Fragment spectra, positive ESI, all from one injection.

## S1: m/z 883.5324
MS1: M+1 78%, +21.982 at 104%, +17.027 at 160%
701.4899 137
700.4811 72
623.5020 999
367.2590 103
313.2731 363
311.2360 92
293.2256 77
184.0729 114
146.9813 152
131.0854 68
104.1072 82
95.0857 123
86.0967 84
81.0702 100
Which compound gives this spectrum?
A weak lead: PI 38:6, C47H79O13P, [M+H]+. A better scan would help confirm this. Estimated probability 0.69. RT = 7.9 min Collision energy 25.
Annotated peaks: m/z 81.0702 C6H9+; m/z 95.0857 C7H11+; m/z 131.0854 C10H11+; m/z 184.0729 C9H12O4+•; m/z 293.2256 C22H29+; m/z 313.2731 C19H37O3+; m/z 701.4899 C42H70O6P+

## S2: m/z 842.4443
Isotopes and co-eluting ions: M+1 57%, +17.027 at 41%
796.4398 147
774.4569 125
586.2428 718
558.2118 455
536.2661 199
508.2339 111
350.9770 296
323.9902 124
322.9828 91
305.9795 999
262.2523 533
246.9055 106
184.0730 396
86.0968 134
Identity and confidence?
Losses from the precursor: CH2O2 to 796.4398. Fragments with one fitting formula: 86.0968 C5H12N+. Formula: undetermined. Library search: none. RT = 7.9 min Collision energy 25.

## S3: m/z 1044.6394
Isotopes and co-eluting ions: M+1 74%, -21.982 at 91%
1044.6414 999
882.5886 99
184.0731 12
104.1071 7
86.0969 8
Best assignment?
[M+Na]+ of C52H95NO18; a weak lead is iGb3Cer d18:0/16:2, CCCC=CCC=CCCCCCCCC(=O)NC(COC1OC(CO)C(OC2OC(CO)C(O)C(OC3OC(CO)C(O)C(O)C3O)C2O)C(O)C1O)C(O)CCCCCCCCCCCCCCC or something close to it. Likely class: Sphingolipids. Another ion of the same compound would help confirm this. Estimated probability 0.52. RT = 7.9 min Collision energy 25.
Annotated peaks: m/z 86.0969 C5H12N+; m/z 104.1071 C5H14NO+; m/z 184.0731 C10H11NNaO+; m/z 1044.6414 C52H95NNaO18+ precursor

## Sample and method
Sample origin: Homo sapiens
MS platform: ABI Sciex 6600 TripleTOF
Study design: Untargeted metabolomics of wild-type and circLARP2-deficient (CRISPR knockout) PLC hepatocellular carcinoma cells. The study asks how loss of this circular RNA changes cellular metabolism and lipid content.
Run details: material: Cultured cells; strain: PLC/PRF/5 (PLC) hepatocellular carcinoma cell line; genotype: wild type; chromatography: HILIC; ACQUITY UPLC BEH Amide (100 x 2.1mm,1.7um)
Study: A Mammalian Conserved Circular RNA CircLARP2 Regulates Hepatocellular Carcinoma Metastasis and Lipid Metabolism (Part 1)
